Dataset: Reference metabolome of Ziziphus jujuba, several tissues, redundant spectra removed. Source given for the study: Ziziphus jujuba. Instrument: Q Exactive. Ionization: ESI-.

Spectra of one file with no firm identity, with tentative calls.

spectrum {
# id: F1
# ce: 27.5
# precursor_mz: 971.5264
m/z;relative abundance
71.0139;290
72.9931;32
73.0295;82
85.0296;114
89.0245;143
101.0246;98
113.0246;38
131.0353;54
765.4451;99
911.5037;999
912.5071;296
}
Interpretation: Ion formula probably C55H75N2O13-.

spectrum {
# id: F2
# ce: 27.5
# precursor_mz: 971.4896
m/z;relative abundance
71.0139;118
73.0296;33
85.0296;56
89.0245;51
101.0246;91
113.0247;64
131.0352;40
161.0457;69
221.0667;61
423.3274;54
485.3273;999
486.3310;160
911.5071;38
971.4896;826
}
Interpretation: Low-mass fragments fit 161.0457 C6H9O5-, 113.0247 C5H5O3-, 101.0246 C4H5O3-, 89.0245 C3H5O3-, 85.0296 C4H5O2-, 71.0139 C3H3O2-. No confident formula. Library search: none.

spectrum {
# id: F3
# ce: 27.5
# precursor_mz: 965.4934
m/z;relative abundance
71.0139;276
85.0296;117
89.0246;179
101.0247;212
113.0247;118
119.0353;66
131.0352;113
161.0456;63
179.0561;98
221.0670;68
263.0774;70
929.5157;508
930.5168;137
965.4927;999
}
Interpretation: Low-mass fragments fit 161.0456 C6H9O5-, 131.0352 C5H7O4-, 119.0353 C4H7O4-, 113.0247 C5H5O3-, 101.0247 C4H5O3-, 89.0246 C3H5O3-, 85.0296 C4H5O2-, 71.0139 C3H3O2-. Commonly read as 113.0247 (hexuronic acid or hexose fragment), 89.0246 (lactate), though other structures fit. No confident formula. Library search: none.

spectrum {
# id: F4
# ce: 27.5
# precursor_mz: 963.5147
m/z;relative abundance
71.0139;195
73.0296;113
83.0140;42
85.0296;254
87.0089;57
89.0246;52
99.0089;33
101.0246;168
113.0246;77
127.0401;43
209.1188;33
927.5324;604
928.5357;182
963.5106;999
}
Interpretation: Low-mass fragments fit 127.0401 C6H7O3-, 113.0246 C5H5O3-, 101.0246 C4H5O3-, 99.0089 C4H3O3-, 89.0246 C3H5O3-, 87.0089 C3H3O3-, 85.0296 C4H5O2-, 83.0140 C4H3O2-, 73.0296 C3H5O2-, 71.0139 C3H3O2-. No confident formula. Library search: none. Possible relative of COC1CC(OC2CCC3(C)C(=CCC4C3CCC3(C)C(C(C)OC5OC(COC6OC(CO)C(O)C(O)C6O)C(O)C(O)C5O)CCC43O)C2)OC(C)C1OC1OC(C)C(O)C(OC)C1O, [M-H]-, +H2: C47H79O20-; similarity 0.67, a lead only.

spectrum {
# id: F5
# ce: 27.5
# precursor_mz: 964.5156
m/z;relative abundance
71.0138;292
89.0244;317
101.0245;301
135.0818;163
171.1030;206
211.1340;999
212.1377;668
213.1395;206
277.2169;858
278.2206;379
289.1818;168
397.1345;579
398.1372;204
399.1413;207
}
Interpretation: Low-mass fragments fit 171.1030 C9H15O3-, 135.0818 C9H11O-, 101.0245 C4H5O3-, 89.0244 C3H5O3-, 71.0138 C3H3O2-. Commonly read as 89.0244 (lactate), though other structures fit. No confident formula. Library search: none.

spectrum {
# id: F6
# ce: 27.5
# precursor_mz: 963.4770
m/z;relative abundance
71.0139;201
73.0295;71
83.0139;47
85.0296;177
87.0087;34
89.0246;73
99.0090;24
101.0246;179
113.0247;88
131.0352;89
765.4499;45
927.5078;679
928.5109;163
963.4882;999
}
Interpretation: Low-mass fragments fit 131.0352 C5H7O4-, 113.0247 C5H5O3-, 101.0246 C4H5O3-, 89.0246 C3H5O3-, 87.0087 C3H3O3-, 85.0296 C4H5O2-, 83.0139 C4H3O2-, 73.0295 C3H5O2-, 71.0139 C3H3O2-. No confident formula. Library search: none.

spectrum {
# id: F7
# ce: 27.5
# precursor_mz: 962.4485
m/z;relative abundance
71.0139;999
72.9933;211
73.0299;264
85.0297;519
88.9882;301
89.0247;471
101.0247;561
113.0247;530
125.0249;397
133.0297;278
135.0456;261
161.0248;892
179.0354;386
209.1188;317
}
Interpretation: Low-mass fragments fit 125.0249 C6H5O3-, 113.0247 C5H5O3-, 101.0247 C4H5O3-, 89.0247 C3H5O3-, 85.0297 C4H5O2-, 73.0299 C3H5O2-, 72.9933 C2HO3-, 71.0139 C3H3O2-. Commonly read as 113.0247 (hexuronic acid or hexose fragment), 89.0247 (lactate), though other structures fit. No confident formula. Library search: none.

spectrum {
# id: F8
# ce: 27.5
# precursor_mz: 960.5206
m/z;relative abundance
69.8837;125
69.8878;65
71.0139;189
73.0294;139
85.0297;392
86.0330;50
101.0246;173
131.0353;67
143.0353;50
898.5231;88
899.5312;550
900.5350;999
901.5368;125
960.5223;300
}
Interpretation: Low-mass fragments fit 131.0353 C5H7O4-, 101.0246 C4H5O3-, 85.0297 C4H5O2-, 73.0294 C3H5O2-, 71.0139 C3H3O2-. No confident formula. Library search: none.

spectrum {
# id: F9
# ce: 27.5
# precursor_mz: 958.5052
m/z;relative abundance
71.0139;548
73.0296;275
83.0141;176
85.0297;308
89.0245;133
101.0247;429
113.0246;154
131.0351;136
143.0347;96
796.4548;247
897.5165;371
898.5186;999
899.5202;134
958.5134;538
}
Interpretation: Neutral losses: C6H10O5 to 796.4548. Low-mass fragments fit 131.0351 C5H7O4-, 113.0246 C5H5O3-, 101.0247 C4H5O3-, 89.0245 C3H5O3-, 85.0297 C4H5O2-, 83.0141 C4H3O2-, 73.0296 C3H5O2-, 71.0139 C3H3O2-. Commonly read as 113.0246 (hexuronic acid or hexose fragment), though other structures fit. No confident formula. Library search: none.

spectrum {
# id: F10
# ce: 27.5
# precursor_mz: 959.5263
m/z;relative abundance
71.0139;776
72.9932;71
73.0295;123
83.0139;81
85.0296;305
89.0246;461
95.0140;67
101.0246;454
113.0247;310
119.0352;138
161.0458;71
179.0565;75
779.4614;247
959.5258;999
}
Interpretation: Low-mass fragments fit 161.0458 C6H9O5-, 119.0352 C4H7O4-, 113.0247 C5H5O3-, 101.0246 C4H5O3-, 95.0140 C5H3O2-, 89.0246 C3H5O3-, 85.0296 C4H5O2-, 83.0139 C4H3O2-, 73.0295 C3H5O2-, 72.9932 C2HO3-, 71.0139 C3H3O2-. Commonly read as 113.0247 (hexuronic acid or hexose fragment), 89.0246 (lactate), though other structures fit. No confident formula. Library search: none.

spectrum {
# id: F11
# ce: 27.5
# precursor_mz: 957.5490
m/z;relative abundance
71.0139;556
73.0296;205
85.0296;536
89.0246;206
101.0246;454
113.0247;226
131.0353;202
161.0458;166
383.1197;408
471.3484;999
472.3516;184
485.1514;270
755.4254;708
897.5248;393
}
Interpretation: Low-mass fragments fit 161.0458 C6H9O5-, 131.0353 C5H7O4-, 113.0247 C5H5O3-, 101.0246 C4H5O3-, 89.0246 C3H5O3-, 85.0296 C4H5O2-, 73.0296 C3H5O2-, 71.0139 C3H3O2-. Commonly read as 161.0458 (hexose fragment), 113.0247 (hexuronic acid or hexose fragment), 89.0246 (lactate), though other structures fit. No confident formula. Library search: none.

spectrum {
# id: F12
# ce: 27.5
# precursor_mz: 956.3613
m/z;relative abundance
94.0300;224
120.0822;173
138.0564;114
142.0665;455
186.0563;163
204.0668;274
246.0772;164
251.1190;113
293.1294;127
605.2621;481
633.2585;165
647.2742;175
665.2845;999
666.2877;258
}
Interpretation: Low-mass fragments fit 142.0665 C10H8N-, 138.0564 C7H8NO2-, 120.0822 C8H10N-, 94.0300 C5H4NO-. No confident formula. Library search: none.

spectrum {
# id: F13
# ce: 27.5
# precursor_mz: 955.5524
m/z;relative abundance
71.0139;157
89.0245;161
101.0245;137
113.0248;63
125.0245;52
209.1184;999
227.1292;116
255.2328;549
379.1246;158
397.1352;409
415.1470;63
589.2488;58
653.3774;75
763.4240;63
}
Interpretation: Low-mass fragments fit 125.0245 C6H5O3-, 113.0248 C5H5O3-, 101.0245 C4H5O3-, 89.0245 C3H5O3-, 71.0139 C3H3O2-. Commonly read as 89.0245 (lactate), though other structures fit. No confident formula. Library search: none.

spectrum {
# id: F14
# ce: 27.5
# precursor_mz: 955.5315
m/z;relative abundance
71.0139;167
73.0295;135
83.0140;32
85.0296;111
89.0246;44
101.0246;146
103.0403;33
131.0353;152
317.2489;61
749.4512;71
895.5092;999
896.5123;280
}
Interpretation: Low-mass fragments fit 131.0353 C5H7O4-, 101.0246 C4H5O3-, 85.0296 C4H5O2-, 73.0295 C3H5O2-, 71.0139 C3H3O2-. No confident formula. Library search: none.

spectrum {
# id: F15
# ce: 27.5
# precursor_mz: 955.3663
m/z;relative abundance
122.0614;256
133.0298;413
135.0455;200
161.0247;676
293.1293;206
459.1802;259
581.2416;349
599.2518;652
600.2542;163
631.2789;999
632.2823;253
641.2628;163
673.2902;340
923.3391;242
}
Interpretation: Low-mass fragments fit 122.0614 C7H8NO-. No confident formula. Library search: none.

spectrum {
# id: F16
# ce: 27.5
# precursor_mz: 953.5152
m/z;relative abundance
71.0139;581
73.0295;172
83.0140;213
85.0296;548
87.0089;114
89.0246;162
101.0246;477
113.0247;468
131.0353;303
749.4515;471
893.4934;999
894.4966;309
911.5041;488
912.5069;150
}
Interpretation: Low-mass fragments fit 131.0353 C5H7O4-, 113.0247 C5H5O3-, 101.0246 C4H5O3-, 89.0246 C3H5O3-, 87.0089 C3H3O3-, 85.0296 C4H5O2-, 83.0140 C4H3O2-, 73.0295 C3H5O2-, 71.0139 C3H3O2-. Commonly read as 113.0247 (hexuronic acid or hexose fragment), 89.0246 (lactate), though other structures fit. No confident formula. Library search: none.

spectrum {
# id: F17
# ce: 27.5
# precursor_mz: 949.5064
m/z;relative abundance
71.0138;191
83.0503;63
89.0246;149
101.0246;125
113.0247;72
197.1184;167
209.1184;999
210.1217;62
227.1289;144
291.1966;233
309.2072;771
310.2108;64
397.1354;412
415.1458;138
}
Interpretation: Low-mass fragments fit 113.0247 C5H5O3-, 101.0246 C4H5O3-, 89.0246 C3H5O3-, 83.0503 C5H7O-, 71.0138 C3H3O2-. No confident formula. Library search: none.

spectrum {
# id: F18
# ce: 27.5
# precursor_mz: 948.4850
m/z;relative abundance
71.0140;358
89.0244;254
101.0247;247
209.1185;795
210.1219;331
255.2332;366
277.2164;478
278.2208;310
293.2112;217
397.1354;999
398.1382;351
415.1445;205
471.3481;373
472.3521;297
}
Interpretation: Low-mass fragments fit 101.0247 C4H5O3-, 89.0244 C3H5O3-, 71.0140 C3H3O2-. Commonly read as 89.0244 (lactate), though other structures fit. No confident formula. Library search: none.

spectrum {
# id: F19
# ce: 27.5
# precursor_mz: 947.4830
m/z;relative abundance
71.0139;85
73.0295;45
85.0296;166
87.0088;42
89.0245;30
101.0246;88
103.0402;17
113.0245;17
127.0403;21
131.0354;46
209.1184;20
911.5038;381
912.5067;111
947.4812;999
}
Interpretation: Low-mass fragments fit 131.0354 C5H7O4-, 127.0403 C6H7O3-, 101.0246 C4H5O3-, 89.0245 C3H5O3-, 87.0088 C3H3O3-, 85.0296 C4H5O2-, 73.0295 C3H5O2-, 71.0139 C3H3O2-. No confident formula. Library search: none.

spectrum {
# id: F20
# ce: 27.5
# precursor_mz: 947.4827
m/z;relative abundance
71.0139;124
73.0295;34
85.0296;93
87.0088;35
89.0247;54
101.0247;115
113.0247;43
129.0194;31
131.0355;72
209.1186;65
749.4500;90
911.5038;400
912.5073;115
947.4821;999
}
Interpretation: Low-mass fragments fit 131.0355 C5H7O4-, 129.0194 C5H5O4-, 113.0247 C5H5O3-, 101.0247 C4H5O3-, 89.0247 C3H5O3-, 87.0088 C3H3O3-, 85.0296 C4H5O2-, 73.0295 C3H5O2-, 71.0139 C3H3O2-. No confident formula. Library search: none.

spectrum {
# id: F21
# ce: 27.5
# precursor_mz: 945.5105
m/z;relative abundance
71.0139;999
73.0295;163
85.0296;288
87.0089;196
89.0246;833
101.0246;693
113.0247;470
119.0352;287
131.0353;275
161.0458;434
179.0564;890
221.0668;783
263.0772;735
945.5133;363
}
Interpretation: Low-mass fragments fit 161.0458 C6H9O5-, 131.0353 C5H7O4-, 119.0352 C4H7O4-, 113.0247 C5H5O3-, 101.0246 C4H5O3-, 89.0246 C3H5O3-, 87.0089 C3H3O3-, 85.0296 C4H5O2-, 73.0295 C3H5O2-, 71.0139 C3H3O2-. Commonly read as 161.0458 (hexose fragment), 113.0247 (hexuronic acid or hexose fragment), 89.0246 (lactate), though other structures fit. No confident formula. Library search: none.

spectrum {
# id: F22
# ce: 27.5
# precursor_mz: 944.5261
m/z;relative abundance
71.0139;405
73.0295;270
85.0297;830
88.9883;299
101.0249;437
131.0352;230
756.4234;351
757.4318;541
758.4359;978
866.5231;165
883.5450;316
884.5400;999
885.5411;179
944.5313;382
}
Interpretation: Low-mass fragments fit 131.0352 C5H7O4-, 101.0249 C4H5O3-, 85.0297 C4H5O2-, 73.0295 C3H5O2-, 71.0139 C3H3O2-. No confident formula. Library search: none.

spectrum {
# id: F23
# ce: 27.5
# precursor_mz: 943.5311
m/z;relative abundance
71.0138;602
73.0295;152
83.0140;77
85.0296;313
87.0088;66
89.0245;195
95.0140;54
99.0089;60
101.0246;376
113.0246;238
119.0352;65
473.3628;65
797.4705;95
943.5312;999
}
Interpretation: Low-mass fragments fit 119.0352 C4H7O4-, 113.0246 C5H5O3-, 101.0246 C4H5O3-, 99.0089 C4H3O3-, 95.0140 C5H3O2-, 89.0245 C3H5O3-, 87.0088 C3H3O3-, 85.0296 C4H5O2-, 83.0140 C4H3O2-, 73.0295 C3H5O2-, 71.0138 C3H3O2-. Commonly read as 113.0246 (hexuronic acid or hexose fragment), 89.0245 (lactate), though other structures fit. No confident formula. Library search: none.

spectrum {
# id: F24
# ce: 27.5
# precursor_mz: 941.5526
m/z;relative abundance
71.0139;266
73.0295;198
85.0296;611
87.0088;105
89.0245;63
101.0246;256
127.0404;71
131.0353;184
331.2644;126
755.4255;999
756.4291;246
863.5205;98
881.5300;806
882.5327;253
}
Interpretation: Ion formula probably C55H77N2O11-.
Fragment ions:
  755.4255: C42H61NO11-•
  331.2644: C22H35O2-
  131.0353: C5H7O4-
  127.0404: C6H7O3-
  101.0246: C4H5O3-
  89.0245: C3H5O3-
  87.0088: C3H3O3-
  85.0296: C4H5O2-
  73.0295: C3H5O2-
  71.0139: C3H3O2-

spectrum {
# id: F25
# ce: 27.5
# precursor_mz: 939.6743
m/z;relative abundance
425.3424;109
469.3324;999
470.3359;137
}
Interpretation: Ion formula probably C60H91O8-.
Fragment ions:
  469.3324: C30H45O4-
  425.3424: C29H45O2-

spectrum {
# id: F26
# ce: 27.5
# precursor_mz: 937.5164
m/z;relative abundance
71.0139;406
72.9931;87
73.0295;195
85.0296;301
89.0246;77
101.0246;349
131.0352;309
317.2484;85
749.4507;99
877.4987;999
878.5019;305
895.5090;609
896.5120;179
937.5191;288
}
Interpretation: Ion formula probably C49H77O17-.
Fragment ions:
  937.5191: C49H77O17- precursor
  895.5090: C47H75O16- (C2H2O lost)
  877.4987: C47H73O15- (C2H4O2 lost)
  749.4507: C41H65O12-
  317.2484: C21H33O2-
  131.0352: C5H7O4-
  101.0246: C4H5O3-
  89.0246: C3H5O3-
  85.0296: C4H5O2-
  73.0295: C3H5O2-
  72.9931: C2HO3-
  71.0139: C3H3O2-

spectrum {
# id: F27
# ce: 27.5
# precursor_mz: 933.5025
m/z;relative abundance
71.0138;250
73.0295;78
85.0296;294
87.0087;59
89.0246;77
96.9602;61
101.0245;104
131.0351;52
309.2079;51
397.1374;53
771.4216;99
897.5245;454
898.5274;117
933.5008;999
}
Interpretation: Low-mass fragments fit 131.0351 C5H7O4-, 101.0245 C4H5O3-, 89.0246 C3H5O3-, 87.0087 C3H3O3-, 85.0296 C4H5O2-, 73.0295 C3H5O2-, 71.0138 C3H3O2-. Commonly read as 89.0246 (lactate), though other structures fit. No confident formula. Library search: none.

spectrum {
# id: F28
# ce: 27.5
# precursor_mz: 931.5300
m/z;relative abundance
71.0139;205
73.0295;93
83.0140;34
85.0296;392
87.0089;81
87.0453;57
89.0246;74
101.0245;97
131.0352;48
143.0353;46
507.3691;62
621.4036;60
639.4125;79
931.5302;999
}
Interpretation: Low-mass fragments fit 143.0353 C6H7O4-, 131.0352 C5H7O4-, 101.0245 C4H5O3-, 89.0246 C3H5O3-, 87.0453 C4H7O2-, 87.0089 C3H3O3-, 85.0296 C4H5O2-, 83.0140 C4H3O2-, 73.0295 C3H5O2-, 71.0139 C3H3O2-. Commonly read as 89.0246 (lactate), though other structures fit. No confident formula. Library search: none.

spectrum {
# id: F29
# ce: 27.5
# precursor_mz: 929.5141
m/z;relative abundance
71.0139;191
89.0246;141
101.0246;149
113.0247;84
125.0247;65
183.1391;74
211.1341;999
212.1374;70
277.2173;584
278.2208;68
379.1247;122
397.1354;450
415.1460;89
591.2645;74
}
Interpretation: Low-mass fragments fit 125.0247 C6H5O3-, 113.0247 C5H5O3-, 101.0246 C4H5O3-, 89.0246 C3H5O3-, 71.0139 C3H3O2-. No confident formula. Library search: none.
